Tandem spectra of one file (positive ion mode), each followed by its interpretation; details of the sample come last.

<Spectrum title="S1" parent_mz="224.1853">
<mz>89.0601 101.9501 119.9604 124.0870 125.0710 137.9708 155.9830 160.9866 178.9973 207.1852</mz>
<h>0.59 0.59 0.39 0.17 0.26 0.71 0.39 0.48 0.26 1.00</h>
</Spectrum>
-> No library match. No formula scored well. Low-mass fragments fit 124.0870 C6H10N3+. Elutes at 11.4 min.

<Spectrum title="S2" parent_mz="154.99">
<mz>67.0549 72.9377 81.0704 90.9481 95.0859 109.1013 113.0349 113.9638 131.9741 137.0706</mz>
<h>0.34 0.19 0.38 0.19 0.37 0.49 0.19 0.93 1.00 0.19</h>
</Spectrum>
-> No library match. No formula scored well. Elutes at 11.4 min.

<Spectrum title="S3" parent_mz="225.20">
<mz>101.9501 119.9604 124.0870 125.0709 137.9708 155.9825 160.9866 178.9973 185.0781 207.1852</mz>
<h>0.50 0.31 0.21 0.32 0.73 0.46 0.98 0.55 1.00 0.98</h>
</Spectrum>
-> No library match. No formula scored well. Elutes at 11.3 min.

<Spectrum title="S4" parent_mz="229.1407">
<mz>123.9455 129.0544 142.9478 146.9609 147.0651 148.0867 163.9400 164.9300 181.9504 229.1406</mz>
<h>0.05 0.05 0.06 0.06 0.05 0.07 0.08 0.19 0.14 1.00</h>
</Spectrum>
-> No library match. No formula scored well. Elutes at 11.4 min.

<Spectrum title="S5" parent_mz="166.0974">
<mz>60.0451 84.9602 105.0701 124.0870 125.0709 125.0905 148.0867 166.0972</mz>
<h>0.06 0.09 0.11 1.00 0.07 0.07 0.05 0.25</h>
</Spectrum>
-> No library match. No formula scored well. Low-mass fragments fit 125.0709 C6H9N2O+, 124.0870 C6H10N3+, 105.0701 C8H9+. Elutes at 11.4 min.

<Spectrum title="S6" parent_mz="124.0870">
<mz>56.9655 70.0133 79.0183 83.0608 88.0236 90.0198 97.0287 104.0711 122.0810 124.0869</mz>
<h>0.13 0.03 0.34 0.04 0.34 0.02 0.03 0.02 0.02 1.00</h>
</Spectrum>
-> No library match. No formula scored well. Low-mass fragments fit 83.0608 C4H7N2+. Elutes at 11.3 min.

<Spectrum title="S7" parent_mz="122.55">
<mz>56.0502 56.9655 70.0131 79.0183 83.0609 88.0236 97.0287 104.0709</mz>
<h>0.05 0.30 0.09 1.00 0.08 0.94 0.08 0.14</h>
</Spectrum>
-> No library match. No formula scored well. Elutes at 11.3 min.

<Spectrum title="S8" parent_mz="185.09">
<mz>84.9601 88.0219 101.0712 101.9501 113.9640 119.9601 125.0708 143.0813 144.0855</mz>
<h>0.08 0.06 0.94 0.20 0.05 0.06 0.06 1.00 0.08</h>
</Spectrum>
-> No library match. No formula scored well. Low-mass fragments fit 143.0813 C6H11N2O2+, 101.0712 C4H9N2O+. Elutes at 11.3 min.

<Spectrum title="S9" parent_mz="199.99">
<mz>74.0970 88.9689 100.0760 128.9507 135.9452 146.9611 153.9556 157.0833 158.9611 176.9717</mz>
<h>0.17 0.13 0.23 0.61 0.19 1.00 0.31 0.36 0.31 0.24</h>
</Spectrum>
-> Reads as inorganic or metal-containing ion. Elutes at 11.4 min.

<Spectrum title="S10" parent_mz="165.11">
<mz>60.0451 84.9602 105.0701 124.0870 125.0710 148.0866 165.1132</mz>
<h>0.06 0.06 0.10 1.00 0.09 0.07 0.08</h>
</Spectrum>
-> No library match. No formula scored well. Elutes at 11.4 min.

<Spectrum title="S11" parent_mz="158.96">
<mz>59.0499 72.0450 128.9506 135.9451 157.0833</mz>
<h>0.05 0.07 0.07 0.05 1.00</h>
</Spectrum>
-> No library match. No formula scored well. Elutes at 11.5 min.

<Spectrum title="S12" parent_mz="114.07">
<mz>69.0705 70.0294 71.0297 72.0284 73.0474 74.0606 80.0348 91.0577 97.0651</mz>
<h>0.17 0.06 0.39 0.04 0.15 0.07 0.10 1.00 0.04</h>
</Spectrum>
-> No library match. No formula scored well. Low-mass fragments fit 69.0705 C5H9+. Elutes at 11.3 min.

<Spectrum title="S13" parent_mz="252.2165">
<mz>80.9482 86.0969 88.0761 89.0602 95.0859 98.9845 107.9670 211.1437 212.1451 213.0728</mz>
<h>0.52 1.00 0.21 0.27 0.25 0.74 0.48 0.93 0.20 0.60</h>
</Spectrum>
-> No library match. No formula scored well. Elutes at 11.4 min.

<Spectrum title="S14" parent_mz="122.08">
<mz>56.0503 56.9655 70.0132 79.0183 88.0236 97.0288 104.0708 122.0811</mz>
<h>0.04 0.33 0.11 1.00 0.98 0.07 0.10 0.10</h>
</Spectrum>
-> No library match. No formula scored well. Low-mass fragments fit 104.0708 C4H10NO2+. Elutes at 11.4 min.

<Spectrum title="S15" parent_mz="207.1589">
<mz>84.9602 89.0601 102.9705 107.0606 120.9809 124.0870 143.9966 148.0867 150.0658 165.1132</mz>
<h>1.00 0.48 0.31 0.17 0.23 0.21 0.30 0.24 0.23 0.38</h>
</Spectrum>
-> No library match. No formula scored well. Low-mass fragments fit 124.0870 C6H10N3+, 107.0606 C6H7N2+, 89.0601 C4H9O2+. Elutes at 11.4 min.

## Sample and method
Source: Nostoc punctiforme
Acquired on: Q Exactive
Preparation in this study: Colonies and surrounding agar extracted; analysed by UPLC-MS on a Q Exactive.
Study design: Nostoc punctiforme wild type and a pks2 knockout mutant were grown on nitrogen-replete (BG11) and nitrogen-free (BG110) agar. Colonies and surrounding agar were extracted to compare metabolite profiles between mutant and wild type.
This injection: strain: ATCC 29133 (PCC 73102); extract: colony and surrounding agar; genotype: pks2 knockout; medium: BG110 agar (no nitrogen)
Title: Nostoc punctiforme ATCC 29133
